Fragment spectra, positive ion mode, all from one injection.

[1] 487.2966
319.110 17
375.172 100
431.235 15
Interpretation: Tentatively CC(C)(C)c1cc2c(c(C(C)(C)C)c1)OP(=O)(O)Oc1c(cc(C(C)(C)C)cc1C(C)(C)C)C2 (C29H43O4P, [M+H]+). Class: Organic phosphoric acids and derivatives. Confidence 0.54. tR 360 s.
Peak formulas, by exact mass: 319.110 C17H20O4P+; 375.172 C21H28O4P+; 431.235 C25H36O4P+ (loss of C4H8)
Structure candidates for C29H43O4P [M+H]+, most likely first: CC(C)(C)c1cc2c(c(C(C)(C)C)c1)OP(=O)(O)Oc1c(cc(C(C)(C)C)cc1C(C)(C)C)C2, p=0.54; CC(C)(C)c1ccc2c(C(C)(C)C)c1Cc1c(C(C)(C)C)ccc(c1C(C)(C)C)OP(=O)(O)O2, p=0.04; COP1(=O)Oc2c(cc(C(C)(C)C)cc2C(C)(C)C)-c2cc(C(C)(C)C)cc(C(C)(C)C)c2O1, p=0.04; CC(C)(C)c1cc2c(c(C(C)(C)C)c1)Cc1c(cc(C(C)(C)C)cc1C(C)(C)C)OP(=O)(O)O2, p=0.04; not listed, p=0.34

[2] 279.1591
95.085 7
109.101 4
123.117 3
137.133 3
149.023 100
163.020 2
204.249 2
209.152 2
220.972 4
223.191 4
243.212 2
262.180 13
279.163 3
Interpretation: Likely formula C16H22O4 ([M+H]+, ion C16H23O4+). Class: Benzene and substituted derivatives. This scan alone may not settle the call. Confidence 0.88. tR 270 s.
Peak formulas, by exact mass: 95.085 C7H11+; 149.023 C8H5O3+
Structure candidates for C16H22O4 [M+H]+, most likely first: Dibutyl phthalate, CCCCOC(=O)c1ccccc1C(=O)OCCCC, p=0.24; Diisobutyl phthalate, CC(C)COC(=O)c1ccccc1C(=O)OCC(C)C, p=0.04; Octyl hydrogen phthalate, CCCCCCCCOC(=O)c1ccccc1C(=O)O, p=0.03; not listed, p=0.69

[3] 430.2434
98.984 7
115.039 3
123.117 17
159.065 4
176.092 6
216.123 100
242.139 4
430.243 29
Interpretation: Tentatively COC(=O)CCC(=O)OCCN1C(C)(C)CC(OC(=O)CCC(=O)OC)CC1(C)C (C21H35NO8, [M+H]+). Class: Carboxylic acids and derivatives. Confidence 0.69. tR 237 s.
Peak formulas, by exact mass: 123.117 C9H15+; 176.092 C7H14NO4+; 216.123 C10H18NO4+; 430.243 precursor
Structure candidates for C21H35NO8 [M+H]+, most likely first: COC(=O)CCC(=O)OCCN1C(C)(C)CC(OC(=O)CCC(=O)OC)CC1(C)C, p=0.69; CC1(C)CC(OC(=O)CCCC(=O)O)CC(C)(C)N1CCOC(=O)CCCC(=O)O (in silico), p=0.03; not listed, p=0.28

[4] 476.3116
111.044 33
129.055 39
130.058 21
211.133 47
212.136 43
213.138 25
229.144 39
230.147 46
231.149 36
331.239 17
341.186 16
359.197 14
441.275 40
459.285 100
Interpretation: The ion is C24H44NO8+. What was isolated is the M+2 isotope of that ion. tR 296 s.

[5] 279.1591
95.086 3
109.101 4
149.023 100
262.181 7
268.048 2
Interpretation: Likely formula C16H22O4 ([M+H]+, ion C16H23O4+). Class: Benzene and substituted derivatives. Confidence 0.96. tR 310 s.
Peak formulas, by exact mass: 149.023 C8H5O3+
Structure candidates for C16H22O4 [M+H]+, most likely first: Dibutyl phthalate, CCCCOC(=O)c1ccccc1C(=O)OCCCC, p=0.30; Diisobutyl phthalate, CC(C)COC(=O)c1ccccc1C(=O)OCC(C)C, p=0.11; MEHP, CCCCC(CC)COC(=O)c1ccccc1C(=O)O, p=0.07; Octyl hydrogen phthalate, CCCCCCCCOC(=O)c1ccccc1C(=O)O, p=0.05; not listed, p=0.47

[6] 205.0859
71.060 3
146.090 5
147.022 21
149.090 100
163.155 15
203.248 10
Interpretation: Best ion formula, uncertain: C12H13O3+. This scan alone may not settle the call. Much of the strong signal is not assigned to this ion. tR 234 s.

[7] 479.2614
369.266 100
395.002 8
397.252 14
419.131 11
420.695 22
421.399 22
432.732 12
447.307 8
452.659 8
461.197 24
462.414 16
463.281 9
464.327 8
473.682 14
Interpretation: Best ion formula, uncertain: C24H40NaO8+. This scan alone may not settle the call. tR 301 s.

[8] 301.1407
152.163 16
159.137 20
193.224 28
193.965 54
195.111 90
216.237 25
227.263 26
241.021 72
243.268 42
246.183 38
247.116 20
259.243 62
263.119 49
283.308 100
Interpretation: The ion is C16H22NaO4+. Another ion of the same compound would help confirm this. Much of the strong signal is not assigned to this ion. tR 202 s.

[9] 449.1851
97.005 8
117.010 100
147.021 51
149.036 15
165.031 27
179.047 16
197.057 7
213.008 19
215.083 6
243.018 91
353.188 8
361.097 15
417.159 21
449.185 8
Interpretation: Best ion formula, uncertain: C20H35O7P2+. Confidence 0.58. tR 382 s.
Peak formulas, by exact mass: 97.005 CH6O3P+; 147.021 C5H8O3P+; 149.036 C5H10O3P+; 165.031 C5H10O4P+; 179.047 C6H12O4P+; 213.008 C5H11O5P2+; 215.083 C10H16O3P+; 243.018 C6H13O6P2+; 353.188 C19H30O4P+ (loss of CH5O3P); 361.097 C15H23O6P2+ (loss of C5H12O); 417.159 C19H31O6P2+ (loss of CH4O); 449.185 precursor

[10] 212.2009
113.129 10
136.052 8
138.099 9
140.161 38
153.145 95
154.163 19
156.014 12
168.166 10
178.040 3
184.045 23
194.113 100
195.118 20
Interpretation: Best ion formula, uncertain: C13H26NO+. This scan alone may not settle the call. Much of the strong signal is not assigned to this ion. tR 243 s.

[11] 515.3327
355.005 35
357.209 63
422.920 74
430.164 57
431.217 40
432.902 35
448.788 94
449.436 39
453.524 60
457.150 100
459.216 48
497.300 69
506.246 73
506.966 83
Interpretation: Best ion formula, uncertain: C26H47N2O8+. Another ion of the same compound would help confirm this. Much of the strong signal is not assigned to this ion. tR 287 s.

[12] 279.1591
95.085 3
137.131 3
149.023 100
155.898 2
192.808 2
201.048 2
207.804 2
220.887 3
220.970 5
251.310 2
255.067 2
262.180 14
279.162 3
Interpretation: The ion is C16H23O4+. Class: Benzene and substituted derivatives. This scan alone may not settle the call. Confidence 0.91. tR 244 s.
Peak formulas, by exact mass: 149.023 C8H5O3+; 279.162 precursor
Structure candidates for C16H22O4 [M+H]+, most likely first: Dibutyl phthalate, CCCCOC(=O)c1ccccc1C(=O)OCCCC, p=0.18; Diisobutyl phthalate, CC(C)COC(=O)c1ccccc1C(=O)OCC(C)C, p=0.05; Octyl hydrogen phthalate, CCCCCCCCOC(=O)c1ccccc1C(=O)O, p=0.04; not listed, p=0.73

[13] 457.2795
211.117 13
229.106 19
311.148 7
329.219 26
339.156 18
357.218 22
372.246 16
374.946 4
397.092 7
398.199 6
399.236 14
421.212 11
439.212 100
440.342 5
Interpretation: Best ion formula, uncertain: C24H41O8+. This scan alone may not settle the call. Much of the strong signal is not assigned to this ion. tR 303 s.

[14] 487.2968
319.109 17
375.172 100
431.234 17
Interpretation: Tentatively CC(C)(C)c1cc2c(c(C(C)(C)C)c1)OP(=O)(O)Oc1c(cc(C(C)(C)C)cc1C(C)(C)C)C2 (C29H43O4P, [M+H]+). Class: Organic phosphoric acids and derivatives. Confidence 0.53. tR 319 s.
Peak formulas, by exact mass: 319.109 C17H20O4P+; 375.172 C21H28O4P+; 431.234 C25H36O4P+ (loss of C4H8)
Structure candidates for C29H43O4P [M+H]+, most likely first: CC(C)(C)c1cc2c(c(C(C)(C)C)c1)OP(=O)(O)Oc1c(cc(C(C)(C)C)cc1C(C)(C)C)C2, p=0.53; CC(C)(C)c1ccc2c(C(C)(C)C)c1Cc1c(C(C)(C)C)ccc(c1C(C)(C)C)OP(=O)(O)O2, p=0.04; COP1(=O)Oc2c(cc(C(C)(C)C)cc2C(C)(C)C)-c2cc(C(C)(C)C)cc(C(C)(C)C)c2O1, p=0.04; CC(C)(C)c1cc2c(c(C(C)(C)C)c1)Cc1c(cc(C(C)(C)C)cc1C(C)(C)C)OP(=O)(O)O2, p=0.04; not listed, p=0.35

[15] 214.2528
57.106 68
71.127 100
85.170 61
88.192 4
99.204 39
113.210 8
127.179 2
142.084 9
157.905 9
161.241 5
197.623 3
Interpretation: Best ion formula, uncertain: C14H32N+. This scan alone may not settle the call. Much of the strong signal is not assigned to this ion. tR 334 s.

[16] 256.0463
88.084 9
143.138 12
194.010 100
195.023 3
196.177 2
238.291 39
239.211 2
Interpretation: Likely formula C11H13NO2S2 ([M+H]+, ion C11H14NO2S2+). This scan alone may not settle the call. Confidence 0.88. tR 209 s.
Peak formulas, by exact mass: 194.010 C9H8NS2+ (loss of C2H6O2)
Structure candidates for C11H13NO2S2 [M+H]+, most likely first: 2-[2-(1,3-benzothiazol-2-ylsulfanyl)ethoxy]ethanol, OCCOCCSc1nc2ccccc2s1, p=0.39; not listed, p=0.61

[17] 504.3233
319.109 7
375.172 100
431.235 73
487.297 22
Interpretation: Best ion formula, uncertain: C29H47NO4P+. Confidence 0.59. tR 320 s.
Peak formulas, by exact mass: 319.109 C17H20O4P+; 375.172 C21H28O4P+; 431.235 C25H36O4P+ (loss of C4H11N); 487.297 C29H44O4P+ (loss of NH3)
Structure candidates for C29H43O4P [M+NH4]+, most likely first: CC(C)(C)c1cc2c(c(C(C)(C)C)c1)OP(=O)(O)Oc1c(cc(C(C)(C)C)cc1C(C)(C)C)C2, p=0.47; not listed, p=0.53

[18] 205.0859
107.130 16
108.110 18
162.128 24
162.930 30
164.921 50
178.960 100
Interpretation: Likely inorganic or metal-containing ion. Confidence 0.80. tR 301 s.

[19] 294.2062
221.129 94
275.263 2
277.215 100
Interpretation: The ion is C17H28NO3+. This scan alone may not settle the call. Much of the strong signal is not assigned to this ion. tR 317 s.

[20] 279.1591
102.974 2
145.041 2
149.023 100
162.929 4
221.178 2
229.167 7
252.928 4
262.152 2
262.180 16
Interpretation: Likely formula C16H22O4 ([M+H]+, ion C16H23O4+). Class: Benzene and substituted derivatives. This scan alone may not settle the call. Confidence 0.91. tR 219 s.
Peak formulas, by exact mass: 149.023 C8H5O3+
Structure candidates for C16H22O4 [M+H]+, most likely first: Dibutyl phthalate, CCCCOC(=O)c1ccccc1C(=O)OCCCC, p=0.30; Diisobutyl phthalate, CC(C)COC(=O)c1ccccc1C(=O)OCC(C)C, p=0.10; MEHP, CCCCC(CC)COC(=O)c1ccccc1C(=O)O, p=0.07; Octyl hydrogen phthalate, CCCCCCCCOC(=O)c1ccccc1C(=O)O, p=0.05; not listed, p=0.48

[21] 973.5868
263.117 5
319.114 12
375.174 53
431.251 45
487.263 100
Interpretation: Best ion formula, uncertain: C58H87O8P2+. This scan alone may not settle the call. Confidence 0.80. tR 375 s.
Peak formulas, by exact mass: 263.117 C8H25O5P2+; 375.174 C28H23O+
Structure candidates for C29H43O4P [2M+H]+, most likely first: CC(C)(C)c1cc2c(c(C(C)(C)C)c1)OP(=O)(O)Oc1c(cc(C(C)(C)C)cc1C(C)(C)C)C2, p=0.30; not listed, p=0.70

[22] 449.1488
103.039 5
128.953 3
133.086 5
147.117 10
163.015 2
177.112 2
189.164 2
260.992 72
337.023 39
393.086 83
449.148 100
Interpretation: Neutral losses: C4H8 to 393.086. Low-mass fragments fit 147.117 C11H15+, 133.086 C6H13O3+, 103.039 C4H7O3+. tR 308 s.

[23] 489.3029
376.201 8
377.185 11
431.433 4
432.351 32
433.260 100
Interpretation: Best ion formula, uncertain: C29H44O4P+. What was isolated is the M+2 isotope of that ion. tR 366 s.

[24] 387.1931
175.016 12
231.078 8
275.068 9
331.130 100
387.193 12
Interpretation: Neutral losses: C4H8 to 331.130. Formula candidates: C19H32O6P+ (100% of fragment height). tR 274 s.

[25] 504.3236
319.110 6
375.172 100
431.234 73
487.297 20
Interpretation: Best ion formula, uncertain: C29H47NO4P+. Confidence 0.59. tR 341 s.
Peak formulas, by exact mass: 319.110 C17H20O4P+; 375.172 C21H28O4P+; 431.234 C25H36O4P+ (loss of C4H11N); 487.297 C29H44O4P+ (loss of NH3)
Structure candidates for C29H43O4P [M+NH4]+, most likely first: CC(C)(C)c1cc2c(c(C(C)(C)C)c1)OP(=O)(O)Oc1c(cc(C(C)(C)C)cc1C(C)(C)C)C2, p=0.47; not listed, p=0.53

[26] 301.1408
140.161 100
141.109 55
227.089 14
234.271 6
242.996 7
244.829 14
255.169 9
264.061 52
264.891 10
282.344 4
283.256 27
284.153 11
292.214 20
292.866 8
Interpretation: The ion is C16H22NaO4+. Another ion of the same compound would help confirm this. Much of the strong signal is not assigned to this ion. tR 268 s.

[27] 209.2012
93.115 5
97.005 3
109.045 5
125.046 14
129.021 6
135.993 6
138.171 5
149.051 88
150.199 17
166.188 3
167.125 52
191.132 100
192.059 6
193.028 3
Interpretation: Likely siloxane background ion. This scan alone may not settle the call. Confidence 0.93. tR 218 s.

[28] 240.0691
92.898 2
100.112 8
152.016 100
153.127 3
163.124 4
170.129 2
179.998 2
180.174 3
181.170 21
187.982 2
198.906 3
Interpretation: Formula candidates: C11H14NO3S+ (40% of fragment height). tR 197 s.

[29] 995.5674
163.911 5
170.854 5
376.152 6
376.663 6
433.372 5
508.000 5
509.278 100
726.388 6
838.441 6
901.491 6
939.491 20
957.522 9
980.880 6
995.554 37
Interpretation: Likely formula C29H43O4P ([2M+Na]+, ion C58H86NaO8P2+). Class: Organic phosphoric acids and derivatives. Another ion of the same compound would help confirm this. Confidence 0.88. tR 368 s.

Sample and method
Species: Homo sapiens
Mass spectrometer: LTQ Orbitrap Velos
Material: cultured cells (lipid extract)
Time: 48 h post infection
Method: positive ion mode lipidomics, LC-MS/MS
Strain: Huh7 cell line
Treatment: Zika virus infection
Project: A global lipid map defines a network essential for Zika virus replication
